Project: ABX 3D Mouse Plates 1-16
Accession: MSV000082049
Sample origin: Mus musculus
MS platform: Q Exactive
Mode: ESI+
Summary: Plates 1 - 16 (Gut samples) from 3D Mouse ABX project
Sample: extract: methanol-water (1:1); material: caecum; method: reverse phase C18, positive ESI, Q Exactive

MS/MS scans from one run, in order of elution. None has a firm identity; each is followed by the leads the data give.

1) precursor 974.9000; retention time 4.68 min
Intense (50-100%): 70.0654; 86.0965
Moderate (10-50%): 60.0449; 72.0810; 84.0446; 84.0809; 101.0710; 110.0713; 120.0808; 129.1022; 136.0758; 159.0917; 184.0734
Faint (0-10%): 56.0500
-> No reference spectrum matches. No formula scored well. Low-mass fragments fit 159.0917 C10H11N2+, 136.0758 C8H10NO+, 120.0808 C8H10N+, 110.0713 C5H8N3+, 101.0710 C4H9N2O+, 86.0965 C5H12N+, 84.0809 C5H10N+, 84.0446 C4H6NO+, 72.0810 C4H10N+, 70.0654 C4H8N+, 60.0449 C2H6NO+, 56.0500 C3H6N+.

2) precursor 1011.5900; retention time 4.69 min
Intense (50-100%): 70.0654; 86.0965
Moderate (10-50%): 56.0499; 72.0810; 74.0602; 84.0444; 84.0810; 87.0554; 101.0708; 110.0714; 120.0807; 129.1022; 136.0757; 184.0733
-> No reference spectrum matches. No formula scored well. Low-mass fragments fit 136.0757 C8H10NO+, 120.0807 C8H10N+, 110.0714 C5H8N3+, 101.0708 C4H9N2O+, 87.0554 C3H7N2O+, 86.0965 C5H12N+, 84.0810 C5H10N+, 84.0444 C4H6NO+, 74.0602 C3H8NO+, 72.0810 C4H10N+, 70.0654 C4H8N+, 56.0499 C3H6N+.

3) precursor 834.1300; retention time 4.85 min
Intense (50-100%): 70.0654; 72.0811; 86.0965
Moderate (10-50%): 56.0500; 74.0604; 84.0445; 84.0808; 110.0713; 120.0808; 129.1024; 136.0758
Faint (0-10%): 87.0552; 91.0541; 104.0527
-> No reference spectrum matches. No formula scored well. Low-mass fragments fit 136.0758 C8H10NO+, 120.0808 C8H10N+, 110.0713 C5H8N3+, 91.0541 C7H7+, 87.0552 C3H7N2O+, 86.0965 C5H12N+, 84.0808 C5H10N+, 84.0445 C4H6NO+, 74.0604 C3H8NO+, 72.0811 C4H10N+, 70.0654 C4H8N+, 56.0500 C3H6N+.

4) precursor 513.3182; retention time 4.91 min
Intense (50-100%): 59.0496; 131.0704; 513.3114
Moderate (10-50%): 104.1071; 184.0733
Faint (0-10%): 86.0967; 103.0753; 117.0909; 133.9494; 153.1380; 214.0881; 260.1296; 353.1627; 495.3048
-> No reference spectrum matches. No formula scored well. Low-mass fragments fit 131.0704 C6H11O3+, 117.0909 C6H13O2+, 104.1071 C5H14NO+, 103.0753 C5H11O2+, 86.0967 C5H12N+, 59.0496 C3H7O+.

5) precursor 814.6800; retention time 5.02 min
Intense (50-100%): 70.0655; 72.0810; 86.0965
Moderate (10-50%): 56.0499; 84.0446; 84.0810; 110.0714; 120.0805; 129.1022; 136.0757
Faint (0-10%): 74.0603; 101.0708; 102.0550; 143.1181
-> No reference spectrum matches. No formula scored well. Low-mass fragments fit 143.1181 C7H15N2O+, 136.0757 C8H10NO+, 120.0805 C8H10N+, 110.0714 C5H8N3+, 102.0550 C4H8NO2+, 101.0708 C4H9N2O+, 86.0965 C5H12N+, 84.0810 C5H10N+, 84.0446 C4H6NO+, 74.0603 C3H8NO+, 72.0810 C4H10N+, 70.0655 C4H8N+, 56.0499 C3H6N+.

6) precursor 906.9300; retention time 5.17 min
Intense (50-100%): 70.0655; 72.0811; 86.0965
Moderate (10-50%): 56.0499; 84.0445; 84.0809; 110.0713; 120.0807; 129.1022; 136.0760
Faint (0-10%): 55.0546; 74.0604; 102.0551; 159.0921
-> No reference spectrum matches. No formula scored well. Low-mass fragments fit 159.0921 C10H11N2+, 136.0760 C8H10NO+, 120.0807 C8H10N+, 110.0713 C5H8N3+, 102.0551 C4H8NO2+, 86.0965 C5H12N+, 84.0809 C5H10N+, 84.0445 C4H6NO+, 74.0604 C3H8NO+, 72.0811 C4H10N+, 70.0655 C4H8N+, 56.0499 C3H6N+, 55.0546 C4H7+.

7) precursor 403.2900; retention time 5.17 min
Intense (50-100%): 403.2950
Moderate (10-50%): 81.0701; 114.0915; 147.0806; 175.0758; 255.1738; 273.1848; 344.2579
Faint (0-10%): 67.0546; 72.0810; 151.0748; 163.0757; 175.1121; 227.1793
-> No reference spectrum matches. No formula scored well. Low-mass fragments fit 114.0915 C6H12NO+, 81.0701 C6H9+, 72.0810 C4H10N+, 67.0546 C5H7+.

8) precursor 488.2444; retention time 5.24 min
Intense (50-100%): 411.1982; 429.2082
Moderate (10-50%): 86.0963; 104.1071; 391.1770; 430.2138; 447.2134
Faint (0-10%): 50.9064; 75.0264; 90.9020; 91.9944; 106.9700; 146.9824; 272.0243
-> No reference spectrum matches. No formula scored well. Low-mass fragments fit 104.1071 C5H14NO+, 86.0963 C5H12N+.

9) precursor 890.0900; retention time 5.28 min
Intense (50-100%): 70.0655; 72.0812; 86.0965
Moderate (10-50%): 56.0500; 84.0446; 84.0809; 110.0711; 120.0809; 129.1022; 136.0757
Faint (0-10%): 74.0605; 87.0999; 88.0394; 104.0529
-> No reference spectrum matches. No formula scored well. Low-mass fragments fit 136.0757 C8H10NO+, 120.0809 C8H10N+, 110.0711 C5H8N3+, 88.0394 C3H6NO2+, 86.0965 C5H12N+, 84.0809 C5H10N+, 84.0446 C4H6NO+, 74.0605 C3H8NO+, 72.0812 C4H10N+, 70.0655 C4H8N+, 56.0500 C3H6N+.

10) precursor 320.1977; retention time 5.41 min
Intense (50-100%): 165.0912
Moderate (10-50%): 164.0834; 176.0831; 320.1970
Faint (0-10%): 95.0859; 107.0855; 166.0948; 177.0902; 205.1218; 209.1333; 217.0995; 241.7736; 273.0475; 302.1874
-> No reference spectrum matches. Candidate ion formulas, none certain: C15H31NO4P+, score 0.83. The first would be C15H30NO4P as [M+H]+.

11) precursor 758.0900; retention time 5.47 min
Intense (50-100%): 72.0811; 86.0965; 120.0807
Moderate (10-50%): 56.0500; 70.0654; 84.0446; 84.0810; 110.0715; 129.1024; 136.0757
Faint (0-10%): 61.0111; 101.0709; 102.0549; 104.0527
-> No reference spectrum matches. No formula scored well. Low-mass fragments fit 136.0757 C8H10NO+, 120.0807 C8H10N+, 110.0715 C5H8N3+, 102.0549 C4H8NO2+, 101.0709 C4H9N2O+, 86.0965 C5H12N+, 84.0810 C5H10N+, 84.0446 C4H6NO+, 72.0811 C4H10N+, 70.0654 C4H8N+, 56.0500 C3H6N+.

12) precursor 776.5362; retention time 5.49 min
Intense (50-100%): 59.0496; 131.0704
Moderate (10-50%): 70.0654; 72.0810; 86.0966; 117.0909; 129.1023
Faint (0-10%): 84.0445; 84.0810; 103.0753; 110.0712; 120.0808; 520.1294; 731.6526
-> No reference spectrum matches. No formula scored well. Low-mass fragments fit 131.0704 C6H11O3+, 120.0808 C8H10N+, 117.0909 C6H13O2+, 110.0712 C5H8N3+, 103.0753 C5H11O2+, 86.0966 C5H12N+, 84.0810 C5H10N+, 84.0445 C4H6NO+, 72.0810 C4H10N+, 70.0654 C4H8N+, 59.0496 C3H7O+.

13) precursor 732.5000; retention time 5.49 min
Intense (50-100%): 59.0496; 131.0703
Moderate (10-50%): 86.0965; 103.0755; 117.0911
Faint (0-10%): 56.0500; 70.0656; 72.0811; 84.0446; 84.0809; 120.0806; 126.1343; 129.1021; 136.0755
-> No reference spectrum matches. Candidate ion formulas, none certain: C37H70N3O11+, score 0.08. Low-mass fragments fit 136.0755 C8H10NO+, 131.0703 C6H11O3+, 120.0806 C8H10N+, 117.0911 C6H13O2+, 103.0755 C5H11O2+, 86.0965 C5H12N+, 84.0809 C5H10N+, 72.0811 C4H10N+, 70.0656 C4H8N+, 59.0496 C3H7O+.

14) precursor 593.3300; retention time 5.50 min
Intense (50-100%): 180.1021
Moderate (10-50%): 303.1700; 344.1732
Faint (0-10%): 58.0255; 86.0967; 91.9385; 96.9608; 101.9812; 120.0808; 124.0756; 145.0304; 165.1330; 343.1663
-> Tentatively Urobilinogen, CCC1=C(C)C(Cc2[nH]c(Cc3[nH]c(CC4NC(=O)C(C)=C4CC)c(C)c3CCC(=O)O)c(CCC(=O)O)c2C)NC1=O (C33H44N4O6, [M+H]+). Likely class: Tetrapyrroles and derivatives. Confidence 0.68.
Peak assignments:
m/z 86.0967 C5H12N+
m/z 120.0808 C8H10N+
m/z 124.0756 C7H10NO+
m/z 180.1021 C10H14NO2+
m/z 303.1700 C17H23N2O3+
m/z 343.1663 C19H23N2O4+
m/z 344.1732 C19H24N2O4+•
Chance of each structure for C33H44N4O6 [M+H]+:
Urobilinogen, CCC1=C(C)C(Cc2[nH]c(Cc3[nH]c(CC4NC(=O)C(C)=C4CC)c(C)c3CCC(=O)O)c(CCC(=O)O)c2C)NC1=O, p=0.68
CCC1=C(C)C(Cc2[nH]c(Cc3[nH]c(CC4NC(=O)C(CC)=C4C)c(C)c3CCC(=O)O)c(CCC(=O)O)c2C)NC1=O, p=0.06
none of these, p=0.26

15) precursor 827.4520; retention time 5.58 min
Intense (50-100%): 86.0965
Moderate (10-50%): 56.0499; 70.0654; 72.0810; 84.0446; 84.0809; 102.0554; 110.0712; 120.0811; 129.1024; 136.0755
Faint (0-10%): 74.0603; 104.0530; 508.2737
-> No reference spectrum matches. No formula scored well. Low-mass fragments fit 136.0755 C8H10NO+, 120.0811 C8H10N+, 110.0712 C5H8N3+, 102.0554 C4H8NO2+, 86.0965 C5H12N+, 84.0809 C5H10N+, 84.0446 C4H6NO+, 74.0603 C3H8NO+, 72.0810 C4H10N+, 70.0654 C4H8N+, 56.0499 C3H6N+.

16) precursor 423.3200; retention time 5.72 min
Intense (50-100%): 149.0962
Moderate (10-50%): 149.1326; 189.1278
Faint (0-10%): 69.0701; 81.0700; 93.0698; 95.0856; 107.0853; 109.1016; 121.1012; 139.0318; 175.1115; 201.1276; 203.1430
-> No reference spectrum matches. No formula scored well. Low-mass fragments fit 149.1326 C11H17+, 149.0962 C10H13O+, 121.1012 C9H13+, 81.0700 C6H9+.

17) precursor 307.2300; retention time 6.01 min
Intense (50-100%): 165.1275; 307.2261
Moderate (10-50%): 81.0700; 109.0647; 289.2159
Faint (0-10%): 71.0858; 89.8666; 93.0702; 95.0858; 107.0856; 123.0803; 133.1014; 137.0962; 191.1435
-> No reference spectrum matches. Candidate ion formulas, none certain: C16H35O3S+, score 0.45. Low-mass fragments fit 107.0856 C8H11+, 95.0858 C7H11+, 81.0700 C6H9+, 71.0858 C5H11+.

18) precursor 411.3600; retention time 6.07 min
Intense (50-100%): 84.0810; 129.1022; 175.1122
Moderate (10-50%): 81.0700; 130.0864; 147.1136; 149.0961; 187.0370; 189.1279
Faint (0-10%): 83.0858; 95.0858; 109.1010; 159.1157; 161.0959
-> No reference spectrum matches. No formula scored well. Low-mass fragments fit 149.0961 C10H13O+, 130.0864 C6H12NO2+, 109.1010 C8H13+, 95.0858 C7H11+, 84.0810 C5H10N+, 83.0858 C6H11+, 81.0700 C6H9+.

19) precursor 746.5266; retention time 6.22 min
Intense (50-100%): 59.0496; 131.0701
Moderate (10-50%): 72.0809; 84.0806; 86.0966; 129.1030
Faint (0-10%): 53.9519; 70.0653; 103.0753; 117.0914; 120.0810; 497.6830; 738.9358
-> Tentative composition C36H76NO14+. Confidence 0.78.
Peak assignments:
m/z 59.0496 C3H7O+
m/z 103.0753 C5H11O2+
m/z 117.0914 C6H13O2+
m/z 131.0701 C6H11O3+

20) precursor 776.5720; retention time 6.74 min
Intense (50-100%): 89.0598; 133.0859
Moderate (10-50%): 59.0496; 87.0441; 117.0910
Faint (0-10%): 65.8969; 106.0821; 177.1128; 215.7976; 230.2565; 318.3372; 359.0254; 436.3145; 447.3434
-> Tentative composition C38H82NO14+. Confidence 0.59.
Peak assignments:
m/z 59.0496 C3H7O+
m/z 87.0441 C4H7O2+
m/z 89.0598 C4H9O2+
m/z 117.0910 C6H13O2+
m/z 133.0859 C6H13O3+
m/z 177.1128 C8H17O4+
Chance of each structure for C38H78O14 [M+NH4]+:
CCCCCCCCCCCCOCCOCCOCCOCCOCCOCCOCCOCCOCCOCCOCCOCCOCCO, p=0.46
none of these, p=0.54

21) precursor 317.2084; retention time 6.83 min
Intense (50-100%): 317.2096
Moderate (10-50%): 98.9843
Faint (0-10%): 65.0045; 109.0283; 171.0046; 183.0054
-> Tentative composition C18H30NaO3+. Confidence 0.55.
Peak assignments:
m/z 109.0283 C6H5O2+
m/z 317.2096 precursor

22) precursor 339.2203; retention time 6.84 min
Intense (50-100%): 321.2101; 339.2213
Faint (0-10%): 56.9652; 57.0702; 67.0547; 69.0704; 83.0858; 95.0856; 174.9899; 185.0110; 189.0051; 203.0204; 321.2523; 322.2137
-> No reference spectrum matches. No formula scored well. Losses from the precursor: H2O to 321.2101. Low-mass fragments fit 95.0856 C7H11+, 83.0858 C6H11+, 69.0704 C5H9+, 67.0547 C5H7+, 57.0702 C4H9+.

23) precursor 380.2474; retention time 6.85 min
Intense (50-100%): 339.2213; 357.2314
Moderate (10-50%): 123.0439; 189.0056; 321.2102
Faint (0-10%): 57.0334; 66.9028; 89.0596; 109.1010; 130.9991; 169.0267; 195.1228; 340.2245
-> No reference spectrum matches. No formula scored well. Low-mass fragments fit 123.0439 C7H7O2+, 109.1010 C8H13+, 89.0596 C4H9O2+.

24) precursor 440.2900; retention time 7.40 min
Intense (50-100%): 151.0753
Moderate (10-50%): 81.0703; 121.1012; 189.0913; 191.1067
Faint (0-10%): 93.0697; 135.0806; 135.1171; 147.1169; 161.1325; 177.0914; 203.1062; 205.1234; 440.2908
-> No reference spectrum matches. No formula scored well. Low-mass fragments fit 161.1325 C12H17+, 147.1169 C11H15+, 135.1171 C10H15+, 135.0806 C9H11O+, 121.1012 C9H13+, 93.0697 C7H9+, 81.0703 C6H9+.

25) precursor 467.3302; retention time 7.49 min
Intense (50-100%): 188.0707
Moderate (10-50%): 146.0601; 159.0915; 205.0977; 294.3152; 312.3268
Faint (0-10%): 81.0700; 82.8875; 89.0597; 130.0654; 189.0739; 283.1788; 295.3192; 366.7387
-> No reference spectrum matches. Candidate ion formulas, none certain: C26H47N2O3S+, score 0.73. The first would be C26H46N2O3S as [M+H]+. Under C26H47N2O3S+: fragments: 312.3268 C20H42NO+, 294.3152 C20H40N+, 205.0977 C11H13N2O2+, 188.0707 C11H10NO2+, 159.0915 C10H11N2+, 146.0601 C9H8NO+, 130.0654 C9H8N+, 81.0700 C6H9+.

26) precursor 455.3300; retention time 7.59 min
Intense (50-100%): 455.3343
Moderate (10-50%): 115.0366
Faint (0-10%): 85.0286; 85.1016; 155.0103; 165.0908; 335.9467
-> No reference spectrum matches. No formula scored well. Low-mass fragments fit 85.1016 C6H13+, 85.0286 C4H5O2+.

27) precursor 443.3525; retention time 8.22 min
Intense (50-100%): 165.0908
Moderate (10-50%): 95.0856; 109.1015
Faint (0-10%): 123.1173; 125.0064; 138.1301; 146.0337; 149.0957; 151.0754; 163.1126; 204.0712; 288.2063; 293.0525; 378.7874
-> Tentative composition C29H47O3+. Confidence 0.84.
Peak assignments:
m/z 95.0856 C7H11+
m/z 109.1015 C8H13+
m/z 123.1173 C9H15+
m/z 149.0957 C10H13O+
m/z 151.0754 C9H11O2+
m/z 163.1126 C11H15O+
m/z 165.0908 C10H13O2+
Chance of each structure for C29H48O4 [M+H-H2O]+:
13'-carboxy-alpha-tocopherol, Cc1c(C)c2c(c(C)c1O)CCC(C)(CCCC(C)CCCC(C)CCCC(C)C(=O)O)O2, p=0.15
none of these, p=0.85

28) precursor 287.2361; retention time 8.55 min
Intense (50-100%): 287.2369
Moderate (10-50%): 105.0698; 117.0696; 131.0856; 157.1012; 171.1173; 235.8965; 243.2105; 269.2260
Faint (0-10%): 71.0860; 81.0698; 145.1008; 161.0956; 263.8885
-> Ion C20H31O+, likely [M+H-H2O]+ of C20H32O2; structure open. Confidence 0.79.
Peak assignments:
m/z 71.0860 C5H11+
m/z 81.0698 C6H9+
m/z 105.0698 C8H9+ loss of C12H22O
m/z 117.0696 C9H9+ loss of C11H22O
m/z 131.0856 C10H11+ loss of C10H20O
m/z 145.1008 C11H13+ loss of C9H18O
m/z 157.1012 C12H13+ loss of C8H18O
m/z 161.0956 C11H13O+ loss of C9H18
m/z 171.1173 C13H15+ loss of C7H16O
m/z 243.2105 C18H27+ loss of C2H4O
m/z 269.2260 C20H29+ loss of H2O
m/z 287.2369 precursor

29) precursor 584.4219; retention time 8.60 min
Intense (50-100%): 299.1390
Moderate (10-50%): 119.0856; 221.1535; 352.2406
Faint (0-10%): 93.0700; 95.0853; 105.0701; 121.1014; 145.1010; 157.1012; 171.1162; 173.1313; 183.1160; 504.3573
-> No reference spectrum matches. No formula scored well. Low-mass fragments fit 171.1162 C13H15+, 157.1012 C12H13+, 145.1010 C11H13+, 121.1014 C9H13+, 119.0856 C9H11+, 105.0701 C8H9+, 95.0853 C7H11+, 93.0700 C7H9+.
